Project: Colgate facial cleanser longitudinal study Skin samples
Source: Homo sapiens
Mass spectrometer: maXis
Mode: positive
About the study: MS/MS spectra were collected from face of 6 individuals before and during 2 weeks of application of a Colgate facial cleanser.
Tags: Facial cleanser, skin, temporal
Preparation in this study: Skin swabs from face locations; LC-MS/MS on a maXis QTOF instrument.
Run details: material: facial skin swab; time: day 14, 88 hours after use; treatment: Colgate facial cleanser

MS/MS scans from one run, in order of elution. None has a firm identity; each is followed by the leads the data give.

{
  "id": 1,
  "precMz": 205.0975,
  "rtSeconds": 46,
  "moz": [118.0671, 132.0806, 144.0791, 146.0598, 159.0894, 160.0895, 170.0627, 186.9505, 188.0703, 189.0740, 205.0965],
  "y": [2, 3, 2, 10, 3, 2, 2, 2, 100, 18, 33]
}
Likely Tryptophan, NC(Cc1c[nH]c2ccccc12)C(=O)O (C11H12N2O2, [M+H]+).
Possible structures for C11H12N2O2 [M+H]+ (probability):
- Tryptophan, NC(Cc1c[nH]c2ccccc12)C(=O)O (0.83)
- none of these (0.17)
Fragment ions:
- 205.0965 = C11H13N2O2+ (precursor)
- 188.0703 = C11H10NO2+ loss of NH3
- 146.0598 = C9H8NO+ loss of C2H5NO

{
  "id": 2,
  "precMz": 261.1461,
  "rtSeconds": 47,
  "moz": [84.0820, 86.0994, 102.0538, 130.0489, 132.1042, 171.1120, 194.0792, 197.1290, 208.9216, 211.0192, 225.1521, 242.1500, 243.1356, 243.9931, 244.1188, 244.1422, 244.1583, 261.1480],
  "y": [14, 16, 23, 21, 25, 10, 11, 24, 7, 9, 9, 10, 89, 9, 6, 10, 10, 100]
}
Neutral losses: H2O to 243.1356, CH2O2 + H2O to 197.1290, C5H7NO3 to 132.1042. Candidate ion formulas, none certain: C11H21N2O5+ (score 0.61, explains 59%). The first would be C11H20N2O5 as [M+H]+. Under C11H21N2O5+: main product ions: 244.1188 C11H18NO5+, 243.1356 C11H19N2O4+, 197.1290 C10H17N2O2+, 194.0792 C10H12NO3+, 171.1120 C8H15N2O2+, 130.0489 C5H8NO3+, 102.0538 C4H8NO2+, 84.0820 C5H10N+. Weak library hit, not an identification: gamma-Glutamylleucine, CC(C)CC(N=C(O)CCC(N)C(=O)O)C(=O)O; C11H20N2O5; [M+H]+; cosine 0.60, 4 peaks.

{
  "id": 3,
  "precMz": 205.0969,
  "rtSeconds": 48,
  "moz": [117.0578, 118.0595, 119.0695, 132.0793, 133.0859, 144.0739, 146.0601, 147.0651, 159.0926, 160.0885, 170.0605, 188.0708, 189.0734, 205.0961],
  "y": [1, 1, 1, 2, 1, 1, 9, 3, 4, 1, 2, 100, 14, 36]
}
Likely Tryptophan, NC(Cc1c[nH]c2ccccc12)C(=O)O (C11H12N2O2, [M+H]+).
Possible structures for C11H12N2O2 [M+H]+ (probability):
- Tryptophan, NC(Cc1c[nH]c2ccccc12)C(=O)O (0.78)
- none of these (0.22)
Fragment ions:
- 205.0961 = C11H13N2O2+ (precursor)
- 188.0708 = C11H10NO2+ loss of NH3
- 146.0601 = C9H8NO+ loss of C2H5NO

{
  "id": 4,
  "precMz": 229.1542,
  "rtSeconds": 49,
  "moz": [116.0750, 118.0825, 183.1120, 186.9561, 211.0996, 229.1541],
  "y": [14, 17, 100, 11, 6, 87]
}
Best ion formula, uncertain: C11H21N2O3+.
Fragment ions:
- 229.1541 = C11H21N2O3+ (precursor)
- 183.1120 = C9H15N2O2+ loss of C2H6O

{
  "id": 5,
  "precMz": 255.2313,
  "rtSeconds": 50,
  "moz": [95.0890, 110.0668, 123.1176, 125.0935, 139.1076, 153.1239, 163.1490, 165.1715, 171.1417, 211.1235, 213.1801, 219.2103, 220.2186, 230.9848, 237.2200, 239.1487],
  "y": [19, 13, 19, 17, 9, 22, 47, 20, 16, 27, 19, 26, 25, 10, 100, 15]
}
Ion C16H31O2+, likely [M+H]+ of C16H30O2; structure open.

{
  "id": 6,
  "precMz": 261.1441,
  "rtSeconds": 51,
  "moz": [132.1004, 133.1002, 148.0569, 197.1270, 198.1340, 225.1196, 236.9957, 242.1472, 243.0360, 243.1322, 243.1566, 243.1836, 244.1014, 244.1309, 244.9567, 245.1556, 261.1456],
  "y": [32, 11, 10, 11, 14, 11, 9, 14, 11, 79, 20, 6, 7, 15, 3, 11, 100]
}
Ion C11H21N2O5+, likely [M+H]+ of C11H20N2O5; structure open.
Possible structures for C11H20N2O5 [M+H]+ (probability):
- gamma-Glutamylleucine, CC(C)CC(NC(=O)CCC(N)C(=O)O)C(=O)O (0.12)
- none of these (0.88)
Fragment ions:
- 261.1456 = C11H21N2O5+ (precursor)
- 243.1322 = C11H19N2O4+ loss of H2O
- 197.1270 = C10H17N2O2+ loss of CH2O2 + H2O
- 133.1002 = C10H13+
- 132.1004 = C6H14NO2+

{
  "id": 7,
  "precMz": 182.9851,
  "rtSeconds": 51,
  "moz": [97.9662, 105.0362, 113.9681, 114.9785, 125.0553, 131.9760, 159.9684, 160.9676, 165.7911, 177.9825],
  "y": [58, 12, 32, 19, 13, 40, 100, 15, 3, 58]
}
Reads as inorganic or metal-containing ion.

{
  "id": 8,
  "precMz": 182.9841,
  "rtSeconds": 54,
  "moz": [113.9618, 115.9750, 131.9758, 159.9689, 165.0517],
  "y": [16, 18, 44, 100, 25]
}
Reads as inorganic or metal-containing ion.

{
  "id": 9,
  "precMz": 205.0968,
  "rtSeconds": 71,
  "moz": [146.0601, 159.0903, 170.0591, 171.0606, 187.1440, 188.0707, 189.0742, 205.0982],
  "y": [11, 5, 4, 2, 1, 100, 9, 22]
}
Likely Tryptophan, NC(Cc1c[nH]c2ccccc12)C(=O)O (C11H12N2O2, [M+H]+).
Possible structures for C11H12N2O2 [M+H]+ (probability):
- Tryptophan, NC(Cc1c[nH]c2ccccc12)C(=O)O (0.78)
- none of these (0.22)
Fragment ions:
- 205.0982 = C11H13N2O2+ (precursor)
- 188.0707 = C11H10NO2+ loss of NH3
- 159.0903 = C10H11N2+ tryptophan immonium
- 146.0601 = C9H8NO+ loss of C2H5NO

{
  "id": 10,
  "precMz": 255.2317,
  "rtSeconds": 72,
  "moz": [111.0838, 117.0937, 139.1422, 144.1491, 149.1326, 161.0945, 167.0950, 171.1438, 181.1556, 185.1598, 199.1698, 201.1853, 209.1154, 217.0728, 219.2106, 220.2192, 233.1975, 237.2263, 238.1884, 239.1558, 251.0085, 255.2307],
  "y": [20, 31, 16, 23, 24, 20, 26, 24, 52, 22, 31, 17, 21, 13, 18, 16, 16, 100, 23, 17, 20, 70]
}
Ion C16H31O2+, likely [M+H]+ of C16H30O2; structure open. Some main peaks are unassigned, so the spectrum may be mixed.

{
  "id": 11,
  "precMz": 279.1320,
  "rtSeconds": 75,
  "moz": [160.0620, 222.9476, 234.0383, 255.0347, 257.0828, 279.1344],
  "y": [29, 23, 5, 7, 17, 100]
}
Best ion formula, uncertain: C14H19N2O4+. This scan alone may not settle the call.

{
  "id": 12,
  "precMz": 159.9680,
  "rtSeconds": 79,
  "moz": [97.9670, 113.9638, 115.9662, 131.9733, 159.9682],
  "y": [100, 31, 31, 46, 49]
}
Reads as inorganic or metal-containing ion. This scan alone may not settle the call.

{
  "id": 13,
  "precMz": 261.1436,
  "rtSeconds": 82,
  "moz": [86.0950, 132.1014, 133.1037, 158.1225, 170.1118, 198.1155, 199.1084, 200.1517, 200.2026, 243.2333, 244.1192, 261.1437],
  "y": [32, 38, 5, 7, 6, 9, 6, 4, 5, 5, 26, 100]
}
[M+H]+ of C11H20N2O5; a weak lead is 2-[[(4S)-4-amino-4-carboxybutanoyl]amino]hexanoic acid, CCCCC(NC(=O)CCC(N)C(=O)O)C(=O)O or something close to it. Likely class: Carboxylic acids and derivatives.
Fragment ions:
- 261.1437 = C11H21N2O5+ (precursor)
- 244.1192 = C11H18NO5+ loss of NH3
- 199.1084 = C9H15N2O3+ loss of C2H6O2
- 132.1014 = C6H14NO2+
- 86.0950 = C5H12N+

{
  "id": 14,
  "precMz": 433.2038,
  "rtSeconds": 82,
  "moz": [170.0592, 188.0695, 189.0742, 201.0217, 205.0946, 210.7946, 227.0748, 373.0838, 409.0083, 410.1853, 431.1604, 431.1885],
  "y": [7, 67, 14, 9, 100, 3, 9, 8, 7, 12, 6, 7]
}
Ion C21H29N4O6+, likely [M+H]+ of C21H28N4O6; structure open. This scan alone may not settle the call.
Fragment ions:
- 188.0695 = C11H10NO2+
- 170.0592 = C11H8NO+

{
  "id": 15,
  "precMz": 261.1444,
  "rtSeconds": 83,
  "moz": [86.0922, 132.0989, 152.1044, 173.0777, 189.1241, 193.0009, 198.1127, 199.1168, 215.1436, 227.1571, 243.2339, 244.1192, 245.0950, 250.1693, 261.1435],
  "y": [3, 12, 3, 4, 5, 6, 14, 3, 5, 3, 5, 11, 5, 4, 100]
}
Ion C11H21N2O5+, likely [M+H]+ of C11H20N2O5; structure open.
